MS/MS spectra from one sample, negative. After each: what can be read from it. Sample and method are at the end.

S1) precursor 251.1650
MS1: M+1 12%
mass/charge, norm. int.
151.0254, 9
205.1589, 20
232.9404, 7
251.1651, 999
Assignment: Best ion formula, uncertain: C15H23O3-. Eluted at 1.5 min. CE 25.
Assigned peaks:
  251.1651: C15H23O3- precursor
  205.1589: C14H21O- (CH2O2 lost)

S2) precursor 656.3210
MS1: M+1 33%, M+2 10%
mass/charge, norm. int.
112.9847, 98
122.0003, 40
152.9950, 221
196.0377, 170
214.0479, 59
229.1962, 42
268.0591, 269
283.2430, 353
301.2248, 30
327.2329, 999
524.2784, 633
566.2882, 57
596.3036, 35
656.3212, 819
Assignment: Best ion formula, uncertain: C30H52NNaO11P-. This ion alone may not settle the call. Eluted at 1.5 min. CE 25.
Assigned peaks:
  656.3212: C30H52NNaO11P- precursor
  566.2882: C29H45NO8P- (CH7NaO3 lost)
  524.2784: C27H43NO7P-
  327.2329: C22H31O2-
  283.2430: C21H31-
  229.1962: C17H25-
  112.9847: C2H2NaO4-

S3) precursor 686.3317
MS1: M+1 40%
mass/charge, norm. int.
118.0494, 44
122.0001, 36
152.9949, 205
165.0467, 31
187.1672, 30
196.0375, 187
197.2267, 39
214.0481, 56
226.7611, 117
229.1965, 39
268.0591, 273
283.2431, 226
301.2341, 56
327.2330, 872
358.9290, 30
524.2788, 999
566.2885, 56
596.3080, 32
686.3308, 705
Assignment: Best ion formula, uncertain: C33H53NO12P-. Eluted at 1.5 min. CE 25.
Candidates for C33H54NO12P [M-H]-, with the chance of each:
  CCC=CCC=CCC=CCC=CCC=CCC=CCCC(=O)OCC(O)COP(=O)(O)OCCNCC1(O)OCC(O)C(O)C1O 0.32
  CCC=CCC=CCC=CCC=CCC=CCC=CCCC(=O)OC(CO)COP(=O)(O)OCCNCC1(O)OCC(O)C(O)C1O 0.27
  not listed 0.41
Assigned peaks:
  686.3308: C33H53NO12P- precursor
  566.2885: C29H45NO8P-
  524.2788: C27H43NO7P-
  327.2330: C22H31O2-
  283.2431: C21H31-
  268.0591: C8H15NO7P-
  214.0481: C5H13NO6P-
  196.0375: C5H11NO5P-
  152.9949: C3H6O5P-

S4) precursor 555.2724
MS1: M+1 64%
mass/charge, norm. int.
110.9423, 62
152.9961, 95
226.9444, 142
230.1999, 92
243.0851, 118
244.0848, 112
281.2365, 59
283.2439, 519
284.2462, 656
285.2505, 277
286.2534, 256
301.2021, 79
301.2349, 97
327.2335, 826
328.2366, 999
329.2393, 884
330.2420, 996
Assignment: Likely formula C28H45O9P ([M-H]-, ion C28H44O9P-). Eluted at 1.5 min. CE 25.

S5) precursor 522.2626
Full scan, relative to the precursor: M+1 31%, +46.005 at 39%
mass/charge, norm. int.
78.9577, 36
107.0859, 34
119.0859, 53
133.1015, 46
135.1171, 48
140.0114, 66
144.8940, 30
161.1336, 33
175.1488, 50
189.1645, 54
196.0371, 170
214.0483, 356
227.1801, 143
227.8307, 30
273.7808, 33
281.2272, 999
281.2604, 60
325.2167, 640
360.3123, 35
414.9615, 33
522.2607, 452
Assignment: A weak lead: LPE 22:7, C27H42NO7P, [M-H]-. Eluted at 1.5 min. CE 25.
Assigned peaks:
  522.2607: C27H41NO7P- precursor
  325.2167: C22H29O2-
  281.2272: C21H29-
  227.1801: C17H23-
  214.0483: C5H13NO6P-
  196.0371: C5H11NO5P-
  189.1645: C14H21-
  175.1488: C13H19-
  140.0114: C2H7NO4P-
  135.1171: C10H15-
  133.1015: C10H13-
  119.0859: C9H11-

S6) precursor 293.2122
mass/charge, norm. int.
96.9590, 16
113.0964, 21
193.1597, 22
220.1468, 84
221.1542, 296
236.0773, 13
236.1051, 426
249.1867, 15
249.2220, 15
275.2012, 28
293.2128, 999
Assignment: Likely formula C18H30O3 ([M-H]-, ion C18H29O3-). The spectrum may be mixed. Eluted at 1.5 min. CE 25.

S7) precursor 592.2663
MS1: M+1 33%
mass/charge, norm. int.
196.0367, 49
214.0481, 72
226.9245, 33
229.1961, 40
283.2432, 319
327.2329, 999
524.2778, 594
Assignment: A weak lead: LPE 22:6, C27H44NO7P, [M-H+HCOONa]-. This ion alone may not settle the call. Eluted at 1.5 min. CE 25.
Assigned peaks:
  524.2778: C27H43NO7P- (CHNaO2 lost)
  327.2329: C22H31O2-
  283.2432: C21H31-
  229.1961: C17H25-

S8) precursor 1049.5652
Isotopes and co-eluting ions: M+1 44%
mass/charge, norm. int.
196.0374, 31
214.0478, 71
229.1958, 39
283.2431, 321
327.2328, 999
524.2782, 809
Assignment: Best ion formula, uncertain: C54H87N2O14P2-. Class: Glycerophospholipids. Eluted at 1.6 min. CE 25.
Assigned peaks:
  214.0478: C5H13NO6P-

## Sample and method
Sample origin: Mus musculus
Instrument: Thermo Q Exactive Plus Orbitrap
Treatment: 24 h fasting, no NAC
Genotype: wild type
Material: liver
Method: negative mode, reversed phase C18
Sample: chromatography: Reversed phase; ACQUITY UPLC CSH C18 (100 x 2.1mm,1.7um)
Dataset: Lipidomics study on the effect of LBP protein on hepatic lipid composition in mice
